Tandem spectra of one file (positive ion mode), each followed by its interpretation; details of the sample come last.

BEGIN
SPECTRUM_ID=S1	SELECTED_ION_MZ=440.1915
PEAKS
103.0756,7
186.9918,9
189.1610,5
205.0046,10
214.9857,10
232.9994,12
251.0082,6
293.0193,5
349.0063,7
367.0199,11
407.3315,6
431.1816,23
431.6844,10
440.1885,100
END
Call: No annotation. It comes off at 4.4 min.

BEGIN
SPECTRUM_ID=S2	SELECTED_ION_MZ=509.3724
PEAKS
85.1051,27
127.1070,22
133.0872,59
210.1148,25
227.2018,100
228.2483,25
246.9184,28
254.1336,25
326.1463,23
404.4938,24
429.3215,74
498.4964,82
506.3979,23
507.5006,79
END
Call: The ion is C26H53O9+. A better scan would help confirm this. Some main peaks are unassigned, so the spectrum may be mixed. It comes off at 6.3 min.

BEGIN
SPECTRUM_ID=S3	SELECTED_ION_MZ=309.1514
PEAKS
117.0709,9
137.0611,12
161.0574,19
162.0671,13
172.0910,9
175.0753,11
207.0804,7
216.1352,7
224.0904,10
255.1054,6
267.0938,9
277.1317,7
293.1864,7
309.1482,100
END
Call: Ion formula probably C20H21O3+. A better scan would help confirm this. It comes off at 4.8 min.

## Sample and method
Organism or sample type: Homo sapiens
Instrument: maXis
Material: facial skin swab
Extract: ethanol-water 1:1
Method: C18 reverse phase, ESI positive, maXis
Clinical group: healthy
Project: Shiseido skin samples
